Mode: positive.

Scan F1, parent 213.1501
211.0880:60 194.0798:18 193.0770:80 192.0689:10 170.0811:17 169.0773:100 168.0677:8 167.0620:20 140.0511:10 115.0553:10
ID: Tentative composition C12H21O3+. This spectrum alone may not be enough to confirm it. Some main peaks are unassigned, so the spectrum may be mixed. RT = 5.2 min

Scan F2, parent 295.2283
151.1133:100[C10H15O+] 147.1183:61[C11H15+] 119.0861:67[C9H11+] 109.1028:66[C8H13+] 107.0867:76[C8H11+] 105.0714:72[C8H9+] 95.0867:75[C7H11+] 93.0714:64[C7H9+] 81.0707:75[C6H9+] 79.0556:57[C6H7+]
ID: C18H31O3+; most likely C18H30O3 as [M+H]+. No structure assigned. Likely class: Fatty Acyls. Confidence 0.93. RT = 5.2 min

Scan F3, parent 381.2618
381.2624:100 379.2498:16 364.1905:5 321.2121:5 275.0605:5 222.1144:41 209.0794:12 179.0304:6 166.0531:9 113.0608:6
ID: Formula: undetermined. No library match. RT = 4.9 min

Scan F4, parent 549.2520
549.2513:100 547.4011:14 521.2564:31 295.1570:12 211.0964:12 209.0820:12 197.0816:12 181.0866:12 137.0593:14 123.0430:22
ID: Losses from the precursor: CO to 521.2564. Formula: undetermined. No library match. RT = 8.3 min

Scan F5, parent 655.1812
509.1435:29[C34H21O5+] 492.1380:25 491.1340:61[C34H19O4+] 356.0853:17 355.0824:71[C19H15O7+] 341.1584:11[C24H21O2+] 331.0867:38 147.0453:100[C9H7O2+] 137.0605:31[C8H9O2+] 119.0504:11[C8H7O+]
ID: Tentative composition C36H31O12+. Confidence 0.75. RT = 5.8 min

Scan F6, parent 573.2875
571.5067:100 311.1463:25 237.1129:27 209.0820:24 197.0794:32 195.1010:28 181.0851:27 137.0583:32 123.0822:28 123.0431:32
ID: Fragments with one fitting formula: 123.0822 C8H11O+. Formula: undetermined. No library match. RT = 11.0 min

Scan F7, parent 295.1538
295.1495:29 293.1768:15 293.1376:26 238.1120:21 237.1120:100[C11H18NaO4+ (C3H6O lost)] 235.0957:18[C11H16NaO4+ (C3H8O lost)] 207.1029:12[C12H15O3+ (C2H9NaO2 lost)] 179.0700:86[C8H12NaO3+] 123.0460:12[C7H7O2+] 109.1028:15[C8H13+]
ID: Tentative composition C14H24NaO5+. Confidence 0.80. RT = 9.7 min.
Chance of each structure for C14H24O5 [M+Na]+: 1,2-bis[(4S)-2,2-dimethyl-1,3-dioxolan-4-yl]but-3-en-2-ol, C=CC(O)(CC1COC(C)(C)O1)C1COC(C)(C)O1, p=16%; something else, p=84%

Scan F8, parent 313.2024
311.1091:10 151.1135:9[C10H15O+] 147.1193:10 137.0616:100[C8H9O2+] 121.1041:10 119.0855:10[C9H11+] 109.0658:17[C7H9O+] 107.0872:10[C8H11+] 93.0706:10[C7H9+] 81.0706:16[C6H9+]
ID: Tentative composition C17H29O5+. Another ion of the same compound would help confirm this. Confidence 0.87. RT = 5.8 min

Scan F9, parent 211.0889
211.0882:76[precursor] 194.0799:7 193.0790:88[C13H9N2+ (H2O lost)] 192.0704:11[C13H8N2+•] 185.0700:10 170.0795:7 169.0770:100[C11H9N2+ (C2H2O lost)] 168.0683:6 167.0617:23[C11H7N2+ (C2H4O lost)] 81.0721:6
ID: [M+H]+ of C13H10N2O; best candidate, uncertain: 1-acetyl beta carboline, CC(=O)c1nccc2c1[nH]c1ccccc12. Confidence 0.55. RT = 5.3 min.
Chance of each structure for C13H10N2O [M+H]+: 1-acetyl beta carboline, CC(=O)c1nccc2c1[nH]c1ccccc12, p=55%; 1-(9H-pyrido[3,4-b]indol-3-yl)ethanone, CC(=O)c1cc2c(cn1)[nH]c1ccccc12, p=4%; something else, p=41%

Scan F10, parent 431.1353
395.1134:42[C22H19O7+ (2 H2O lost)] 369.0988:40[C20H17O7+ (C2H6O2 lost)] 353.1041:23[C20H17O6+ (C2H6O3 lost)] 351.0887:66[C20H15O6+ (C2H8O3 lost)] 341.1043:23[C19H17O6+ (C3H6O3 lost)] 339.0870:30[C19H15O6+ (C3H8O3 lost)] 336.0638:25[C19H12O6+•] 327.0878:100[C18H15O6+] 314.0758:25 313.0725:91[C17H13O6+]
ID: [M+H]+ of C22H22O9; a weak lead is Torosaflavone B, COc1ccc(-c2cc(=O)c3c(O)c(C4CC(O)C(O)C(C)O4)c(O)cc3o2)cc1O or something close to it. Likely class: Flavonoids. Confidence 0.51. RT = 5.1 min.
Chance of each structure for C22H22O9 [M+H]+: Alternanthin, COc1cc(-c2cc(=O)c3c(O)c(C4CC(O)C(O)C(C)O4)c(O)cc3o2)ccc1O, p=16%; Torosaflavone B, COc1ccc(-c2cc(=O)c3c(O)c(C4CC(O)C(O)C(C)O4)c(O)cc3o2)cc1O, p=6%; something else, p=78%

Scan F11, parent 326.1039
326.1041:100[precursor] 312.0872:16 311.0809:97[C17H13NO5+•] 310.0745:11[C17H12NO5+ (CH4 lost)] 294.0791:22[C17H12NO4+ (CH4O lost)] 283.0868:33[C16H13NO4+•] 137.0599:11[C8H9O2+] 123.0821:10[C8H11O+] 121.1032:12 105.0710:8[C8H9+]
ID: C18H16NO5+; most likely C18H15NO5 as [M+H]+. No structure assigned. Confidence 0.78. RT = 5.2 min

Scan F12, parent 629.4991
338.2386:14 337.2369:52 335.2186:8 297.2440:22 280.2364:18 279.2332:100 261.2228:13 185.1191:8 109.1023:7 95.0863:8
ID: Fragments with one fitting formula: 109.1023 C8H13+, 95.0863 C7H11+. Formula: undetermined. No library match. RT = 6.3 min

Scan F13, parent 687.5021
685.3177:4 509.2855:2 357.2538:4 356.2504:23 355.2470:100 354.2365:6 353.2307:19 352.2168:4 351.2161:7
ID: C36H72NaO10+; most likely C18H36O5 as [2M+Na]+. No structure assigned. Another ion of the same compound would help confirm this. Confidence 0.80. RT = 5.4 min

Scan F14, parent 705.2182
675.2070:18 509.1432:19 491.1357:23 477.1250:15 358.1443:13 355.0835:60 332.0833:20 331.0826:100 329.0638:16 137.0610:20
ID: Losses from the precursor: CH2O to 675.2070. Formula candidates: C30H42O17P+ (100% of fragment height). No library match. RT = 4.9 min

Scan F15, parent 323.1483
323.1478:100[precursor] 266.1133:17 265.1074:78[C12H18NaO5+ (C3H6O lost)] 237.1109:18[C11H18NaO4+ (C4H6O2 lost)] 235.1313:28[C12H20NaO3+ (C3H4O3 lost)] 191.0693:28[C9H12NaO3+] 177.0908:18[C9H14NaO2+] 137.0963:21[C9H13O+] 123.0839:17 109.1027:18[C8H13+]
ID: Tentative composition C15H24NaO6+. This spectrum alone may not be enough to confirm it. Confidence 0.55. RT = 10.5 min

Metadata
Organism: Zea mays
Instrument: maXis
Preparation in this study: Foodomics extraction protocol for silage samples; LC-MS on a maXis QTOF instrument.
Material: corn silage
Data set: Corn silage samples 2017-2018
